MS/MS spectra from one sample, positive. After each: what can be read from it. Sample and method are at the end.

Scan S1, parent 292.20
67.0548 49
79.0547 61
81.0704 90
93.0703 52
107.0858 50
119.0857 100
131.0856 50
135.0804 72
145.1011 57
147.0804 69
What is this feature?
Ion formula C18H27O3+; adduct and structure open. What was isolated is the M+1 isotope of that ion. Estimated probability 0.92. RT = 240 s

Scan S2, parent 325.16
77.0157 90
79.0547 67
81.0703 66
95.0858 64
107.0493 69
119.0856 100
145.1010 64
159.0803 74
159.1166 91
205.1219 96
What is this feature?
Fragments with one fitting formula: 119.0856 C9H11+, 95.0858 C7H11+, 81.0703 C6H9+, 79.0547 C6H7+. No formula scored well. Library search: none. RT = 235 s

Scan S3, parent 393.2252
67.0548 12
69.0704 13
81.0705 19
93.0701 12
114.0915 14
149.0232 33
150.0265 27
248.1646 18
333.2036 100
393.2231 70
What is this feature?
Fragments with one fitting formula: 93.0701 C7H9+, 81.0705 C6H9+, 69.0704 C5H9+, 67.0548 C5H7+. No formula scored well. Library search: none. RT = 233 s

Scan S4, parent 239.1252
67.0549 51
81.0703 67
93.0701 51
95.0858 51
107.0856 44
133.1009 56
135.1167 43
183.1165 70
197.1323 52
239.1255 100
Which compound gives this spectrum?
Fragments with one fitting formula: 95.0858 C7H11+, 81.0703 C6H9+, 67.0549 C5H7+. No formula scored well. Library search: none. RT = 226 s

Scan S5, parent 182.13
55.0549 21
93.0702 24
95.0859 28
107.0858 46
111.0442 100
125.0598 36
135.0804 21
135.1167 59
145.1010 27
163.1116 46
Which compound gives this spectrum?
Fragments with one fitting formula: 107.0858 C8H11+, 95.0859 C7H11+, 93.0702 C7H9+, 55.0549 C4H7+. No formula scored well. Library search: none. RT = 233 s

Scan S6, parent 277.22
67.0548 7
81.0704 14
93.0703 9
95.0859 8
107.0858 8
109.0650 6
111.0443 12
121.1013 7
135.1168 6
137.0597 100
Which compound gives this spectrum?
Fragments with one fitting formula: 67.0548 C5H7+. No formula scored well. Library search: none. RT = 252 s

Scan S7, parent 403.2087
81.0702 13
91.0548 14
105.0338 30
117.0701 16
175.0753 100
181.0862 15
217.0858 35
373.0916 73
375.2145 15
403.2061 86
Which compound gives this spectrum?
Fragments with one fitting formula: 117.0701 C9H9+, 91.0548 C7H7+, 81.0702 C6H9+. No formula scored well. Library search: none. RT = 250 s

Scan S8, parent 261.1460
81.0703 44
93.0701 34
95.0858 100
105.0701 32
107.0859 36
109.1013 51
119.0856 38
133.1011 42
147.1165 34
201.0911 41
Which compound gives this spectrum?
Fragments with one fitting formula: 119.0856 C9H11+, 109.1013 C8H13+, 107.0859 C8H11+, 105.0701 C8H9+, 95.0858 C7H11+, 93.0701 C7H9+, 81.0703 C6H9+. No formula scored well. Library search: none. RT = 250 s

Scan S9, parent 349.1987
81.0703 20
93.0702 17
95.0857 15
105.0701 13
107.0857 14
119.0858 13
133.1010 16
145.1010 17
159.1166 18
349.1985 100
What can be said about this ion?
Fragments with one fitting formula: 119.0858 C9H11+, 107.0857 C8H11+, 105.0701 C8H9+, 95.0857 C7H11+, 93.0702 C7H9+, 81.0703 C6H9+. No formula scored well. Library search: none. RT = 246 s

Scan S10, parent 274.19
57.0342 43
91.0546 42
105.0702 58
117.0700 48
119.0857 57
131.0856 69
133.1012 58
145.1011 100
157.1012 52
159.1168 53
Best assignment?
Ion formula probably C18H25O2+. What was isolated is the M+1 isotope of that ion. Estimated probability 0.76. RT = 245 s

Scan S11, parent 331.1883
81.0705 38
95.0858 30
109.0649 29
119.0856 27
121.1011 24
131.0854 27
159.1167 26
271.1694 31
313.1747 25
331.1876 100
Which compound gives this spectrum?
Fragments with one fitting formula: 119.0856 C9H11+, 95.0858 C7H11+, 81.0705 C6H9+. No formula scored well. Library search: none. RT = 244 s

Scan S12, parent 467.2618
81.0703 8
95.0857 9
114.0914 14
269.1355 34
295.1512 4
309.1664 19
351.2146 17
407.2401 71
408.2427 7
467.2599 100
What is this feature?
Fragments with one fitting formula: 95.0857 C7H11+, 81.0703 C6H9+. No formula scored well. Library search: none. RT = 237 s

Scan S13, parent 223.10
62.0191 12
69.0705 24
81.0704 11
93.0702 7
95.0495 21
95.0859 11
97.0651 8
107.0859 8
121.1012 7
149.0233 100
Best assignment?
Fragments with one fitting formula: 107.0859 C8H11+, 95.0859 C7H11+, 93.0702 C7H9+, 81.0704 C6H9+, 69.0705 C5H9+. No formula scored well. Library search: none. RT = 252 s

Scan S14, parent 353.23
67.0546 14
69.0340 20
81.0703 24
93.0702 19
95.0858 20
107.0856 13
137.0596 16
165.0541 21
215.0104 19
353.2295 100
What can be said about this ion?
Fragments with one fitting formula: 107.0856 C8H11+, 95.0858 C7H11+, 93.0702 C7H9+, 81.0703 C6H9+, 69.0340 C4H5O+, 67.0546 C5H7+. No formula scored well. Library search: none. RT = 233 s

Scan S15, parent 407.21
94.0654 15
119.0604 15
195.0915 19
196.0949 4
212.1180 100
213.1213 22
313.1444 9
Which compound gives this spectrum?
Fragments with one fitting formula: 119.0604 C7H7N2+, 94.0654 C6H8N+. No formula scored well. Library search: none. RT = 248 s

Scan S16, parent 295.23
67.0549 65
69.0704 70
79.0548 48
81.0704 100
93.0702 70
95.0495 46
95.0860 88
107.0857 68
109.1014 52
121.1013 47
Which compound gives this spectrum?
Fragments with one fitting formula: 95.0860 C7H11+, 95.0495 C6H7O+, 93.0702 C7H9+, 81.0704 C6H9+, 79.0548 C6H7+, 69.0704 C5H9+, 67.0549 C5H7+. No formula scored well. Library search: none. RT = 234 s

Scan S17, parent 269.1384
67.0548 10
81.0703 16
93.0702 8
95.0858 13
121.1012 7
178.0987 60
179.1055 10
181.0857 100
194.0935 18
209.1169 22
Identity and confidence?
Fragments with one fitting formula: 95.0858 C7H11+, 93.0702 C7H9+, 81.0703 C6H9+, 67.0548 C5H7+. No formula scored well. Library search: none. RT = 231 s

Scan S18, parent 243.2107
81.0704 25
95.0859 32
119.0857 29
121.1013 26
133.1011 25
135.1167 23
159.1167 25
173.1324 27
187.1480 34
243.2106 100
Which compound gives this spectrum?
Fragments with one fitting formula: 173.1324 C13H17+, 119.0857 C9H11+, 95.0859 C7H11+, 81.0704 C6H9+. No formula scored well. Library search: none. RT = 237 s

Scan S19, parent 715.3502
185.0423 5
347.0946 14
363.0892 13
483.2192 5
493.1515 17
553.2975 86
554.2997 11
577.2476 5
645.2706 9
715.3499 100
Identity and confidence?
No formula scored well. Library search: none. RT = 241 s

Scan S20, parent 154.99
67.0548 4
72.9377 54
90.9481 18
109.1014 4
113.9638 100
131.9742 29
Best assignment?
Reads as inorganic or metal-containing ion. Estimated probability 0.80. RT = 229 s

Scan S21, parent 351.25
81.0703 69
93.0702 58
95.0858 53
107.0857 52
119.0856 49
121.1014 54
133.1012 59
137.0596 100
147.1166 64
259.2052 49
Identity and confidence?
Fragments with one fitting formula: 119.0856 C9H11+, 107.0857 C8H11+, 95.0858 C7H11+, 93.0702 C7H9+, 81.0703 C6H9+. No formula scored well. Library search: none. RT = 235 s

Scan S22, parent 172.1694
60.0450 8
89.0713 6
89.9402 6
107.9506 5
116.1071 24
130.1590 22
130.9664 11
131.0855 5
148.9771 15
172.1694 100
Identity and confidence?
Fragments with one fitting formula: 130.1590 C8H20N+, 60.0450 C2H6NO+. No formula scored well. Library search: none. RT = 243 s

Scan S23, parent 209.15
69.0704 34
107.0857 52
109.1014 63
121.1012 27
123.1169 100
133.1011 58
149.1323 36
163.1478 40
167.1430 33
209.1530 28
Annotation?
Fragments with one fitting formula: 69.0704 C5H9+. No formula scored well. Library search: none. RT = 235 s

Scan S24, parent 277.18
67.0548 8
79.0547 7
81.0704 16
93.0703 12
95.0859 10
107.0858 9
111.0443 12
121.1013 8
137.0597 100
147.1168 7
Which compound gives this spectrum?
Fragments with one fitting formula: 107.0858 C8H11+, 95.0859 C7H11+, 93.0703 C7H9+, 81.0704 C6H9+, 79.0547 C6H7+, 67.0548 C5H7+. No formula scored well. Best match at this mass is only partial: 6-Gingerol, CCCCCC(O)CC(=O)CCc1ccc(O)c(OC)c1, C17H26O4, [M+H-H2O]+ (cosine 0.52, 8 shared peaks). RT = 252 s

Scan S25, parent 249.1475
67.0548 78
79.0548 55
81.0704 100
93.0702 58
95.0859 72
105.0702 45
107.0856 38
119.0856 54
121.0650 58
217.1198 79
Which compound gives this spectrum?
Fragments with one fitting formula: 119.0856 C9H11+, 107.0856 C8H11+, 105.0702 C8H9+, 95.0859 C7H11+, 93.0702 C7H9+, 81.0704 C6H9+, 79.0548 C6H7+, 67.0548 C5H7+. No formula scored well. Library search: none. RT = 241 s

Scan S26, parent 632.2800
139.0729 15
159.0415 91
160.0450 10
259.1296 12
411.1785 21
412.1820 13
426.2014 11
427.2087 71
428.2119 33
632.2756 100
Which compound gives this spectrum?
Ion formula probably C33H43O12+. What was isolated is the M+1 isotope of that ion. RT = 244 s

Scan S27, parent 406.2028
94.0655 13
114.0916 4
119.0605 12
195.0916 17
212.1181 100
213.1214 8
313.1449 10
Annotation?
Fragments with one fitting formula: 119.0605 C7H7N2+, 94.0655 C6H8N+. No formula scored well. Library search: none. RT = 251 s

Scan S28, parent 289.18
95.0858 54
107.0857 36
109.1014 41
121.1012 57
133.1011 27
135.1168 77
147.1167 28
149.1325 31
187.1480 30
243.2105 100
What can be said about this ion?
Fragments with one fitting formula: 149.1325 C11H17+, 109.1014 C8H13+, 107.0857 C8H11+, 95.0858 C7H11+. No formula scored well. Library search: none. RT = 237 s

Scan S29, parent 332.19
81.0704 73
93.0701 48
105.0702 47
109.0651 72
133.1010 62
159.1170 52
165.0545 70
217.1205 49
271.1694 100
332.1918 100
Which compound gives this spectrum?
Fragments with one fitting formula: 105.0702 C8H9+, 93.0701 C7H9+, 81.0704 C6H9+. No formula scored well. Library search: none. RT = 241 s

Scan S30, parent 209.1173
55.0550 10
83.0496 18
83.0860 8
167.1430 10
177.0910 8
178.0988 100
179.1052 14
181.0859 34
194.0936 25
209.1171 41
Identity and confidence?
Fragments with one fitting formula: 83.0860 C6H11+, 83.0496 C5H7O+, 55.0550 C4H7+. No formula scored well. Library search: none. RT = 231 s

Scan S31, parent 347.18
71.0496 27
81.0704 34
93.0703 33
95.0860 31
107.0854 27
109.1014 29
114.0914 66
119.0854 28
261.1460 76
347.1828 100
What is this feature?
Fragments with one fitting formula: 119.0854 C9H11+, 109.1014 C8H13+, 107.0854 C8H11+, 95.0860 C7H11+, 93.0703 C7H9+, 81.0704 C6H9+, 71.0496 C4H7O+. No formula scored well. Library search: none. RT = 244 s

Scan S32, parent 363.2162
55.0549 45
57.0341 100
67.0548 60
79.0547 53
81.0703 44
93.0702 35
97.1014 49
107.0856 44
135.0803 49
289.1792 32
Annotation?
Fragments with one fitting formula: 107.0856 C8H11+, 97.1014 C7H13+, 93.0702 C7H9+, 81.0703 C6H9+, 79.0547 C6H7+, 67.0548 C5H7+, 57.0341 C3H5O+, 55.0549 C4H7+. No formula scored well. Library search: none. RT = 239 s

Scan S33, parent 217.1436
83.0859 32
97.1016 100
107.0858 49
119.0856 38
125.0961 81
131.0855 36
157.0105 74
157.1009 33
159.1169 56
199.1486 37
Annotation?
Fragments with one fitting formula: 97.1016 C7H13+, 83.0859 C6H11+. No formula scored well. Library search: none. RT = 226 s

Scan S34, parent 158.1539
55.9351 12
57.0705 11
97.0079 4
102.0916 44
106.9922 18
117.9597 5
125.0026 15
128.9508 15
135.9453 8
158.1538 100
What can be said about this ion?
Fragments with one fitting formula: 57.0705 C4H9+. No formula scored well. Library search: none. RT = 233 s

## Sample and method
Source: Euphorbiaceae
Instrument: Q-Exactive Plus
Study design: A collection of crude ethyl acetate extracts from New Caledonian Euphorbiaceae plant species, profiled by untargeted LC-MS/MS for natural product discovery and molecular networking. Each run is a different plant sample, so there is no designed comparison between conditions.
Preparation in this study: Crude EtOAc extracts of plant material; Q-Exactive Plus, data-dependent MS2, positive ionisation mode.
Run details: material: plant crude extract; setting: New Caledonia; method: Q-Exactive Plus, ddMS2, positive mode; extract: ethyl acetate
Study: New Caledonian Euphorbiaceae part1
Accession: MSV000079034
